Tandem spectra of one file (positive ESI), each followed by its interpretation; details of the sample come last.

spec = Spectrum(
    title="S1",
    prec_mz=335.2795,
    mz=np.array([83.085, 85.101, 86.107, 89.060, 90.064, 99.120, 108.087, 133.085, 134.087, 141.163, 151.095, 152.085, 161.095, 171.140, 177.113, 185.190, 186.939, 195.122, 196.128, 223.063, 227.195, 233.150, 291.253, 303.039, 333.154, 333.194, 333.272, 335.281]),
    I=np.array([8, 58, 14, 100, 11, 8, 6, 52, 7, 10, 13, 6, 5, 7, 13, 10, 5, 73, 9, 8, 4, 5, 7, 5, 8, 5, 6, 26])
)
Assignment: Tentatively 2-[2-[2-(2-decoxyethoxy)ethoxy]ethoxy]ethanol, CCCCCCCCCCOCCOCCOCCOCCO or a related isomer (C18H38O5, [M+H]+). RT 242 s.
Ranked candidates for C18H38O5 [M+H]+: 2-[2-[2-(2-decoxyethoxy)ethoxy]ethoxy]ethanol, CCCCCCCCCCOCCOCCOCCOCCO, p=53%; 2-[2-[2-[2-(3-methylnonoxy)ethoxy]ethoxy]ethoxy]ethanol, CCCCCCC(C)CCOCCOCCOCCOCCO, p=6%; 2-[2-[2-[2-(2-methylnonoxy)ethoxy]ethoxy]ethoxy]ethanol, CCCCCCCC(C)COCCOCCOCCOCCO, p=3%; something else, p=38%
Peaks: 83.085 C6H11+; 85.101 C6H13+; 141.163 C10H21+; 185.190 C12H25O+; 195.122 C8H19O5+; 291.253 C16H35O4+ (C2H4O lost); 335.281 precursor

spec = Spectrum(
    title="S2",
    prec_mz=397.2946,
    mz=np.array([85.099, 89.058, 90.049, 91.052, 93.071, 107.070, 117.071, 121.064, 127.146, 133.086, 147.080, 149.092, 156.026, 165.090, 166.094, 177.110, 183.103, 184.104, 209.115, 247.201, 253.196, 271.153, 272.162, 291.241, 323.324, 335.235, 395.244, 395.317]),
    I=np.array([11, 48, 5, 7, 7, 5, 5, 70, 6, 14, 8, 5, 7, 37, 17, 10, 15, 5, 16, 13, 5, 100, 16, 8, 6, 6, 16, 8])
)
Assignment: Ion formula probably C23H41O5+. A better scan would help confirm this. RT 280 s.
Peaks: 107.070 C4H11O3+; 121.064 C8H9O+; 147.080 C10H11O+; 165.090 C10H13O2+; 271.153 C14H23O5+

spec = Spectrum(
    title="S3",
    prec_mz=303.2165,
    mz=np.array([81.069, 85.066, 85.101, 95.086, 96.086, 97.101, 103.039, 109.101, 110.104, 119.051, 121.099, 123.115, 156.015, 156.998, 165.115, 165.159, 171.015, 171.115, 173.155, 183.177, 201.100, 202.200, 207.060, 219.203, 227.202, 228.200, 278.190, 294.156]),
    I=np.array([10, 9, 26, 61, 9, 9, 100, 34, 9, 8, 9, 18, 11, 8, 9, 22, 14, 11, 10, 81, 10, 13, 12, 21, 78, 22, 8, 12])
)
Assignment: Ion formula probably C16H31O5+. The call may need more than this one scan. RT 277 s.

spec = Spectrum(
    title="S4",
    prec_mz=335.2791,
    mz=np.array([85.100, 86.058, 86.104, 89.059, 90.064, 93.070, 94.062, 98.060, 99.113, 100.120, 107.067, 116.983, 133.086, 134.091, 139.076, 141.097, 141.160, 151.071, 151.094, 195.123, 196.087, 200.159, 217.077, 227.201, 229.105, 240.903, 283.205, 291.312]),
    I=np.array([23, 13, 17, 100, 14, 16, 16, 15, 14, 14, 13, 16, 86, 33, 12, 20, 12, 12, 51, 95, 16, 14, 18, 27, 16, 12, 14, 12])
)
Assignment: Ion C18H39O5+, likely [M+H]+ of C18H38O5; structure open. RT 243 s.

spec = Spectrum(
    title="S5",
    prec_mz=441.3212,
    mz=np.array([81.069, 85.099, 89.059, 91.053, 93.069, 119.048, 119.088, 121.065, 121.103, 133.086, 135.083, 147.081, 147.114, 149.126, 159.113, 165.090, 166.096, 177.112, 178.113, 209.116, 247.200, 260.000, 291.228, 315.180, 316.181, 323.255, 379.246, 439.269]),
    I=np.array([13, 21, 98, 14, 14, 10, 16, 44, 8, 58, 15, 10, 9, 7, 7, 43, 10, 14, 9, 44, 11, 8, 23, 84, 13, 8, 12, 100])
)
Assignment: Ion formula probably C25H45O6+. RT 275 s.
Peaks: 81.069 C6H9+; 91.053 C7H7+; 93.069 C7H9+; 119.048 C8H7O+; 121.065 C8H9O+; 147.081 C10H11O+; 165.090 C10H13O2+; 209.116 C12H17O3+; 315.180 C16H27O6+; 379.246 C22H35O5+ (C3H10O lost)

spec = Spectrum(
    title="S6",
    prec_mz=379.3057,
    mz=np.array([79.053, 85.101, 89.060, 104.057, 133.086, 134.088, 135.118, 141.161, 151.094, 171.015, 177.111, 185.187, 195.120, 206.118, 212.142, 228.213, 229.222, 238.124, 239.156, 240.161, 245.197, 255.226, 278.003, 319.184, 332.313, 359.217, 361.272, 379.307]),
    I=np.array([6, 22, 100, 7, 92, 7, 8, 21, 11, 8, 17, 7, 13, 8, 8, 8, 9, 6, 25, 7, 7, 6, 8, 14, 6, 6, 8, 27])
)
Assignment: Ion formula probably C20H43O6+. RT 240 s.
Ranked candidates for C20H42O6 [M+H]+: 2-[2-[2-[2-(2-decoxyethoxy)ethoxy]ethoxy]ethoxy]ethanol, CCCCCCCCCCOCCOCCOCCOCCOCCO, p=21%; CC(C)CCCCCCCOCCOCCOCCOCCOCCO, p=4%; CCC(C)CCCCCCOCCOCCOCCOCCOCCO, p=4%; CCCC(C)CCCCCOCCOCCOCCOCCOCCO, p=4%; CCCCCCC(C)CCOCCOCCOCCOCCOCCO, p=3%; something else, p=64%
Peaks: 85.101 C6H13+; 89.060 C4H9O2+; 133.086 C6H13O3+; 177.111 C8H17O4+; 379.307 precursor

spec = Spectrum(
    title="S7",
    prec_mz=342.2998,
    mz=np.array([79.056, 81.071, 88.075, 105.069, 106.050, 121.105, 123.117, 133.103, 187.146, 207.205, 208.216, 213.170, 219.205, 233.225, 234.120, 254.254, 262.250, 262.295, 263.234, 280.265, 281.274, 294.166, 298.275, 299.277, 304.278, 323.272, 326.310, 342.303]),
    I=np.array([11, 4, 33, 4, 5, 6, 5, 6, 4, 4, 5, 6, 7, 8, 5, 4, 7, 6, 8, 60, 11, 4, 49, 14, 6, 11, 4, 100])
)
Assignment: By mass alone: 123.117 C9H15+, 106.050 C3H8NO3+, 88.075 C4H10NO+. RT 289 s.

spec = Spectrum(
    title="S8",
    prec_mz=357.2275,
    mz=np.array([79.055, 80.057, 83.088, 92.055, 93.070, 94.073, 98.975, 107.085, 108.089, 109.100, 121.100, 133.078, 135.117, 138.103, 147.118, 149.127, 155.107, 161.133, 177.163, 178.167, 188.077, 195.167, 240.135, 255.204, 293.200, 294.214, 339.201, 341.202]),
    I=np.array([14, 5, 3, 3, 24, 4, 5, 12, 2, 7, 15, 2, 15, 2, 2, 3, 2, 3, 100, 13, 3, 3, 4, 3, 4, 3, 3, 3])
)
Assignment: Ion C19H33O6+, likely [M+H]+ of C19H32O6; structure open. RT 240 s.
Peaks: 93.070 C7H9+; 107.085 C8H11+; 121.100 C9H13+; 135.117 C10H15+; 177.163 C13H21+

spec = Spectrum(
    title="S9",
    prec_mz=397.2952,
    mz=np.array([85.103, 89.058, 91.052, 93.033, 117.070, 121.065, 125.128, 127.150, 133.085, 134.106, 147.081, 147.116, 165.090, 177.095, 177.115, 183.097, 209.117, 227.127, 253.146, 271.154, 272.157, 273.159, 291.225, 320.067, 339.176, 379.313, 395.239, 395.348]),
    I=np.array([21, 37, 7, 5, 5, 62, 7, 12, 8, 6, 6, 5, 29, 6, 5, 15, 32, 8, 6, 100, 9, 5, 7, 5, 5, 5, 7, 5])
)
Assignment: Ion formula probably C23H41O5+. A better scan would help confirm this. RT 279 s.
Peaks: 93.033 C6H5O+; 117.070 C9H9+; 121.065 C8H9O+; 147.081 C10H11O+; 147.116 C11H15+; 165.090 C10H13O2+; 209.117 C12H17O3+; 227.127 C12H19O4+; 271.154 C14H23O5+

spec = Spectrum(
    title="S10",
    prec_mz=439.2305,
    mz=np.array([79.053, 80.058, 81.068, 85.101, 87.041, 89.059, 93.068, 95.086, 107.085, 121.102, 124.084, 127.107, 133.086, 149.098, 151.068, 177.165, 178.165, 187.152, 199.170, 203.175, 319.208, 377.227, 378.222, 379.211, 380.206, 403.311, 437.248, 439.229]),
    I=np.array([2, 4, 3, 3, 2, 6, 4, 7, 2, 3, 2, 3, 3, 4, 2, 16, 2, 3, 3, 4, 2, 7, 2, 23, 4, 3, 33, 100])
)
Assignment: Composition C21H36NaO8+; not identified further. A better scan would help confirm this. RT 241 s.

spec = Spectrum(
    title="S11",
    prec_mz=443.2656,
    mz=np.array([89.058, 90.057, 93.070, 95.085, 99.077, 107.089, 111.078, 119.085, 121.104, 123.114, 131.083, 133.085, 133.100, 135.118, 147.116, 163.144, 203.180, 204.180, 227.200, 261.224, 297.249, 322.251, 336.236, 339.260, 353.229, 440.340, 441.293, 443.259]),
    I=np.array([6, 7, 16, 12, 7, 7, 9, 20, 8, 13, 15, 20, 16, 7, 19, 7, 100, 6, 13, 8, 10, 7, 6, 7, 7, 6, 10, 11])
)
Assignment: Ion formula probably C23H39O8+. A better scan would help confirm this. RT 245 s.

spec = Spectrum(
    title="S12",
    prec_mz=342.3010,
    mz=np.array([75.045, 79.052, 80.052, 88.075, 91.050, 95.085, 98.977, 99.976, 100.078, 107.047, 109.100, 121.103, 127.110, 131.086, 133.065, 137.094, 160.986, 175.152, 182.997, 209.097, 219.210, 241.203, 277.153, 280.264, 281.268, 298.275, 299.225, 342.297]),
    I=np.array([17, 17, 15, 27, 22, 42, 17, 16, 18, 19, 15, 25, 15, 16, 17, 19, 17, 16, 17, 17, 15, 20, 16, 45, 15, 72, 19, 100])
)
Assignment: Ion formula probably C20H40NO3+. RT 290 s.

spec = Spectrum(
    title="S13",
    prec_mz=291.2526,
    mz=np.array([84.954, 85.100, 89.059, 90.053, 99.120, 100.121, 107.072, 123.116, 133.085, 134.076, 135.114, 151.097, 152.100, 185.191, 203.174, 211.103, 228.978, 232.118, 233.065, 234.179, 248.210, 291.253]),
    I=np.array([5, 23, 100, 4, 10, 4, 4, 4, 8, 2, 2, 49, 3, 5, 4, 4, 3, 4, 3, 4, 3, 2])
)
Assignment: Ion C16H35O4+, likely [M+H]+ of C16H34O4; structure open. A better scan would help confirm this. RT 246 s.
Ranked candidates for C16H34O4 [M+H]+: 2-[2-(2-decoxyethoxy)ethoxy]ethanol, CCCCCCCCCCOCCOCCOCCO, p=35%; 2-[2-[2-(3-methylnonoxy)ethoxy]ethoxy]ethanol, CCCCCCC(C)CCOCCOCCOCCO, p=3%; something else, p=62%
Peaks: 85.100 C6H13+; 291.253 precursor

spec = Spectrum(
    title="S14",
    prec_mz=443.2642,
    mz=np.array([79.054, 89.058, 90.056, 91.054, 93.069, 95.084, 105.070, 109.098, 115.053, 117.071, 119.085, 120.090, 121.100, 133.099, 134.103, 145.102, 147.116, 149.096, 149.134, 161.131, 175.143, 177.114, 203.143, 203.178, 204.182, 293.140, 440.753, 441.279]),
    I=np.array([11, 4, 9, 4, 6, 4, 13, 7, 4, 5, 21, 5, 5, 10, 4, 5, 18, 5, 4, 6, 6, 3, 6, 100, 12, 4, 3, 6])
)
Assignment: Ion formula probably C23H39O8+. A better scan would help confirm this. RT 243 s.
Ranked candidates for C23H38O8 [M+H]+: Cochliobolin E, CC(=O)OCC1C2C(COC3OC(CO)C(O)C(O)C3O)=C(C)C1(C)CCC2C(C)C, p=13%; something else, p=87%
Peaks: 79.054 C6H7+; 91.054 C7H7+; 93.069 C7H9+; 105.070 C8H9+; 117.071 C9H9+; 119.085 C9H11+; 147.116 C11H15+; 149.096 C10H13O+; 203.143 C14H19O+; 203.178 C15H23+

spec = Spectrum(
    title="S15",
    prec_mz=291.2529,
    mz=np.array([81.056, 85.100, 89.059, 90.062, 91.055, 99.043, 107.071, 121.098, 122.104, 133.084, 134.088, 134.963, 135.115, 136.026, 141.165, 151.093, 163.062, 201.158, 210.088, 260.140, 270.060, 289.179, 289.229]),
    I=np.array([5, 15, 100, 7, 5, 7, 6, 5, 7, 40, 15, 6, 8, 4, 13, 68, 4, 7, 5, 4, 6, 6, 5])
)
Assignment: Composition C16H35O4+; not identified further. A better scan would help confirm this. RT 242 s.

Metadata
Sample origin: Homo sapiens
Acquired on: maXis
Study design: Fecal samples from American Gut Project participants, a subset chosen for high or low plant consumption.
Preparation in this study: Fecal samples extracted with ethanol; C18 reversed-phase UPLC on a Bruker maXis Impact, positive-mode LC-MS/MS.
Material: feces
Extract: ethanol
Method: C18 RP-UPLC, Bruker maXis Impact, positive mode
Dataset: AGP high/low plant consumption subset
